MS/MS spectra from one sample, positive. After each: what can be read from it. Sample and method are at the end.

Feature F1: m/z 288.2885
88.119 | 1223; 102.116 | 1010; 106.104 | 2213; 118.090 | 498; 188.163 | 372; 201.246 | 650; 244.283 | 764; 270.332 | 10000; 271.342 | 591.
Best ion formula, uncertain: C17H38NO2+. This scan alone may not settle the call. Much of the strong signal is not assigned to this ion. RT = 11.3 min

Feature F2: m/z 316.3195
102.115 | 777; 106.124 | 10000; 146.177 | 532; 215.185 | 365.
Best ion formula, uncertain: C19H42NO2+. This scan alone may not settle the call. Much of the strong signal is not assigned to this ion. RT = 11.4 min

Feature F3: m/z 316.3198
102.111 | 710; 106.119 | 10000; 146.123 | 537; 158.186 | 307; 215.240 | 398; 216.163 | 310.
Best ion formula, uncertain: C19H42NO2+. This scan alone may not settle the call. Much of the strong signal is not assigned to this ion. RT = 11.4 min

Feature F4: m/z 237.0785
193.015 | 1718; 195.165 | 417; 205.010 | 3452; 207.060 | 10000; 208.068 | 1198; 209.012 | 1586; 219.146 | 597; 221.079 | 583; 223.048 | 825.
Reads as siloxane background ion. This scan alone may not settle the call. RT = 11.4 min

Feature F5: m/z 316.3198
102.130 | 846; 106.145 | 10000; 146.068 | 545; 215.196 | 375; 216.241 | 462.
Best ion formula, uncertain: C19H42NO2+. This scan alone may not settle the call. Much of the strong signal is not assigned to this ion. RT = 11.4 min

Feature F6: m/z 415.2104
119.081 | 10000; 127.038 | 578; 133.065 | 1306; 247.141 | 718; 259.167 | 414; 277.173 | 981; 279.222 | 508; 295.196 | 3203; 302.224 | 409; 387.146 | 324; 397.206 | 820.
Best ion formula, uncertain: C24H31O6+. This scan alone may not settle the call. Much of the strong signal is not assigned to this ion. RT = 11.4 min

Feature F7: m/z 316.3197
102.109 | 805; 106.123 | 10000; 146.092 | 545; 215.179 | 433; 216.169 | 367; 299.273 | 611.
Best ion formula, uncertain: C19H42NO2+. This scan alone may not settle the call. Much of the strong signal is not assigned to this ion. RT = 11.4 min

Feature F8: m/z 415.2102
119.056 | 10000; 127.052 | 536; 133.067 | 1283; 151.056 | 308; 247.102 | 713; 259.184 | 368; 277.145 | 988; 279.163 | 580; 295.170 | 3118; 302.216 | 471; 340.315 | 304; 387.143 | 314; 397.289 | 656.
Best ion formula, uncertain: C24H31O6+. This scan alone may not settle the call. RT = 11.4 min

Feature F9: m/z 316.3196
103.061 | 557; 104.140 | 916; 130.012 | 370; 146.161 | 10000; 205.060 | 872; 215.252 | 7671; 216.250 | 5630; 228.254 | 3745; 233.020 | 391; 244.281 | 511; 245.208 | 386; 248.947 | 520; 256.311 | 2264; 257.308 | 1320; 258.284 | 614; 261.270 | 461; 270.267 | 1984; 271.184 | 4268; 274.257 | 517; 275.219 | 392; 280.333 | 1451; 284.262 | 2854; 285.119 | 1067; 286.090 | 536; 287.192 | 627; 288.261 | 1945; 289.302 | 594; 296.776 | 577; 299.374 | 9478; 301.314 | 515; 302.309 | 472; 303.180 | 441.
Best ion formula, uncertain: C19H42NO2+. This scan alone may not settle the call. Much of the strong signal is not assigned to this ion. RT = 11.4 min

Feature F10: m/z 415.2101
119.082 | 10000; 127.056 | 482; 133.061 | 1121 = C7H10NaO+; 151.071 | 303; 247.096 | 536; 259.180 | 310; 277.149 | 836; 279.188 | 572; 295.141 | 3225; 301.213 | 344; 302.204 | 716; 387.146 | 301; 397.304 | 729.
Best ion formula, uncertain: C22H32NaO6+. This scan alone may not settle the call. RT = 11.4 min

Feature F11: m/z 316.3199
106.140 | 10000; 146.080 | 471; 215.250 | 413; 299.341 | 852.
Best ion formula, uncertain: C19H42NO2+. This scan alone may not settle the call. Much of the strong signal is not assigned to this ion. RT = 11.4 min

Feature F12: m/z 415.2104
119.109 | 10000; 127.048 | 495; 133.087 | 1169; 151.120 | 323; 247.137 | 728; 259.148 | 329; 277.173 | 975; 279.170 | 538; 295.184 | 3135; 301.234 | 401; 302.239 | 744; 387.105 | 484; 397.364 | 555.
Best ion formula, uncertain: C22H32NaO6+. This scan alone may not settle the call. Much of the strong signal is not assigned to this ion. RT = 11.4 min

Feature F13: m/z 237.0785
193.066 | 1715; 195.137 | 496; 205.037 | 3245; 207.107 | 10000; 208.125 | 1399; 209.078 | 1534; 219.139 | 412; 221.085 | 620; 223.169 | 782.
Reads as siloxane background ion. This scan alone may not settle the call. RT = 11.4 min

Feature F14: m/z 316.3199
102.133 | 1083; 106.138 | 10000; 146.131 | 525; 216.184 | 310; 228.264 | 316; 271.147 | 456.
Best ion formula, uncertain: C19H42NO2+. This scan alone may not settle the call. Much of the strong signal is not assigned to this ion. RT = 11.4 min

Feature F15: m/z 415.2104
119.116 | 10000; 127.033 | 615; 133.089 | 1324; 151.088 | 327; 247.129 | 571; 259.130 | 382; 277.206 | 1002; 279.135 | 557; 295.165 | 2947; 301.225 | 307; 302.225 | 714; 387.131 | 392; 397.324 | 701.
Best ion formula, uncertain: C22H32NaO6+. This scan alone may not settle the call. Much of the strong signal is not assigned to this ion. RT = 11.5 min

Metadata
Sample origin: Homo sapiens
Instrument: LTQ Orbitrap Velos (Thermo Scientific)
Material: maternal plasma
Study: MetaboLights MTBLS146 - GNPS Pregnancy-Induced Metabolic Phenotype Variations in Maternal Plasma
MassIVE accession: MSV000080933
